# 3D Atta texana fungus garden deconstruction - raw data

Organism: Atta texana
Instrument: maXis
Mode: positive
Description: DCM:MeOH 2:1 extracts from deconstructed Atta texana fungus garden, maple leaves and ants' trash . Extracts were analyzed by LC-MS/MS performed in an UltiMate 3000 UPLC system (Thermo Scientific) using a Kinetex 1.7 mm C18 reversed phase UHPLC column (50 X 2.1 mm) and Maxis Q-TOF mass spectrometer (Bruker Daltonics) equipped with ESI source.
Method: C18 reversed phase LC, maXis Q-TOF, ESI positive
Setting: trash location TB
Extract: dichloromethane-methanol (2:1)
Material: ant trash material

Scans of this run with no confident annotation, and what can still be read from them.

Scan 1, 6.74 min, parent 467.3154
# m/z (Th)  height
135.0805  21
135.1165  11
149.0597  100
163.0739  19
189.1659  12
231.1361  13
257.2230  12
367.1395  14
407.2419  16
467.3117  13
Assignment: Best ion formula, uncertain: C30H43O4+. This scan alone may not settle the call.
Peak formulas, by exact mass: 467.3117 = C30H43O4+ precursor; 149.0597 = C9H9O2+; 135.1165 = C10H15+; 135.0805 = C9H11O+

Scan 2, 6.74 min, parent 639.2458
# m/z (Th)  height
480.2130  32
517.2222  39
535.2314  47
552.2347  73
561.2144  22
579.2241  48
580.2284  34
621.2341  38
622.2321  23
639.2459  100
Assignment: C35H35N4O8+; most likely C35H34N4O8 as [M+H]+. No structure assigned. Likely class: Tetrapyrroles and derivatives.
Peak formulas, by exact mass: 639.2459 = C35H35N4O8+ precursor; 621.2341 = C35H33N4O7+ (loss of H2O); 580.2284 = C33H32N4O6+•; 579.2241 = C33H31N4O6+ (loss of C2H4O2); 561.2144 = C33H29N4O5+ (loss of C2H6O3); 480.2130 = C26H30N3O6+ (loss of C9H5NO2)

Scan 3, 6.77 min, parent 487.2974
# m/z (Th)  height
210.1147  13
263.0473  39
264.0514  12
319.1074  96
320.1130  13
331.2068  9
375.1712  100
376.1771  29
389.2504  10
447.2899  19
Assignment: Ion formula C29H44O4P+; adduct and structure open. This scan alone may not settle the call.

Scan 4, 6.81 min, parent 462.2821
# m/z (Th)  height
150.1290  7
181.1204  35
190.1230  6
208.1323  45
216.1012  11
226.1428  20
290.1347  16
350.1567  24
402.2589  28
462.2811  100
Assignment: Best ion formula, uncertain: C24H41NNaO6+.
Peak formulas, by exact mass: 462.2811 = C24H41NNaO6+ precursor; 350.1567 = C16H25NNaO6+ (loss of C8H16); 290.1347 = C14H21NNaO4+ (loss of C10H20O2); 226.1428 = C12H20NO3+; 216.1012 = C13H14NO2+; 208.1323 = C12H18NO2+; 190.1230 = C12H16NO+; 181.1204 = C9H18NaO2+

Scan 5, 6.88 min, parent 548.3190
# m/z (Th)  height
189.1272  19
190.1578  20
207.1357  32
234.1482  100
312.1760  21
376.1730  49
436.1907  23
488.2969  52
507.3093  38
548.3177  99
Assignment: Mass differences fit C2H4O2 to 488.2969. Formula: undetermined. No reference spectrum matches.

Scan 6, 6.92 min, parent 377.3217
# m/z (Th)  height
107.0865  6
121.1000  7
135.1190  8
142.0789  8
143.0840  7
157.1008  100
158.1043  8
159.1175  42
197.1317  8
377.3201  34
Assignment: Best ion formula, uncertain: C28H41+. Another ion of the same compound would help confirm this.
Peak formulas, by exact mass: 377.3201 = C28H41+ precursor; 197.1317 = C15H17+ (loss of C13H24); 159.1175 = C12H15+; 157.1008 = C12H13+

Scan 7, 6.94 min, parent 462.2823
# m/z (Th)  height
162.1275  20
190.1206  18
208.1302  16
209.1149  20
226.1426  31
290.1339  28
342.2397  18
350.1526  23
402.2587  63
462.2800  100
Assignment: C24H41NNaO6+; most likely C24H41NO6 as [M+Na]+. No structure assigned.
Peak formulas, by exact mass: 462.2800 = C24H41NNaO6+ precursor; 342.2397 = C20H33NNaO2+ (loss of C4H8O4); 226.1426 = C12H20NO3+; 209.1149 = C10H18NaO3+; 208.1302 = C10H19NNaO2+; 190.1206 = C10H17NNaO+; 162.1275 = C11H16N+

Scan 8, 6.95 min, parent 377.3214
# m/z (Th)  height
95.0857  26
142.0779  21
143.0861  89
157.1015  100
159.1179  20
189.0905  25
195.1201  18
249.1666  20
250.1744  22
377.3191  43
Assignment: Best ion formula, uncertain: C28H41+. This scan alone may not settle the call.
Peak formulas, by exact mass: 377.3191 = C28H41+ precursor; 157.1015 = C12H13+; 143.0861 = C11H11+; 142.0779 = C11H10+•; 95.0857 = C7H11+

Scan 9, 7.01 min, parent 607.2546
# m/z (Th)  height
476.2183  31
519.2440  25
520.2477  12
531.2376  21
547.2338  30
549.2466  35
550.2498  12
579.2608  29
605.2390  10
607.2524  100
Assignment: Best ion formula, uncertain: C35H35N4O6+. This scan alone may not settle the call.
Peak formulas, by exact mass: 607.2524 = C35H35N4O6+ precursor; 579.2608 = C34H35N4O5+ (loss of CO); 549.2466 = C33H33N4O4+ (loss of C2H2O2); 547.2338 = C33H31N4O4+ (loss of C2H4O2); 531.2376 = C33H31N4O3+ (loss of C2H4O3); 476.2183 = C27H30N3O5+ (loss of C8H5NO)

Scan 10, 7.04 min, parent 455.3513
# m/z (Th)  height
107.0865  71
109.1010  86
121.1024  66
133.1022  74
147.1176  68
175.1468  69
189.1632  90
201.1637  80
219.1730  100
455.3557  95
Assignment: Low-mass fragments fit 109.1010 C8H13+. Formula: undetermined. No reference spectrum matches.

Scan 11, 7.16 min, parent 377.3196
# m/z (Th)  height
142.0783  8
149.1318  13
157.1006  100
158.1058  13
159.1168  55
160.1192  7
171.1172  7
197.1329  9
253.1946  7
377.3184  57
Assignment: Best ion formula, uncertain: C28H41+.
Peak formulas, by exact mass: 377.3184 = C28H41+ precursor; 253.1946 = C19H25+ (loss of C9H16); 197.1329 = C15H17+ (loss of C13H24); 171.1172 = C13H15+; 159.1168 = C12H15+; 157.1006 = C12H13+; 149.1318 = C11H17+

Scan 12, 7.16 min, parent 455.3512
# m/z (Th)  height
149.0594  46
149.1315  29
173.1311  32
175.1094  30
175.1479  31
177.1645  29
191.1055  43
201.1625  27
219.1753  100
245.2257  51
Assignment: Ion formula C30H47O3+; adduct and structure open. This scan alone may not settle the call.
Peak formulas, by exact mass: 245.2257 = C18H29+; 219.1753 = C15H23O+; 191.1055 = C12H15O2+; 177.1645 = C13H21+; 175.1479 = C13H19+; 149.1315 = C11H17+; 149.0594 = C9H9O2+

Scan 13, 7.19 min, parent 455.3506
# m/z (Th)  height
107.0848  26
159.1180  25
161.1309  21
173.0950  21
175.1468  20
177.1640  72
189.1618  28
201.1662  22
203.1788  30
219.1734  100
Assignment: Ion formula C30H47O3+; adduct and structure open. This scan alone may not settle the call.

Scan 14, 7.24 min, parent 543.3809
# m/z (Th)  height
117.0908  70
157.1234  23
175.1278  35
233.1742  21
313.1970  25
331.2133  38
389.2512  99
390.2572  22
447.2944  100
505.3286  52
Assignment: Formula: undetermined. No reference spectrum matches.

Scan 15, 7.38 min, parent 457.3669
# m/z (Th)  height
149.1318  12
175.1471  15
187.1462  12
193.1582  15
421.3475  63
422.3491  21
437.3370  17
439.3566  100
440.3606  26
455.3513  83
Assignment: Ion formula C30H49O3+; adduct and structure open. This scan alone may not settle the call.
Peak formulas, by exact mass: 439.3566 = C30H47O2+ (loss of H2O); 421.3475 = C30H45O+ (loss of 2 H2O); 193.1582 = C13H21O+; 175.1471 = C13H19+; 149.1318 = C11H17+
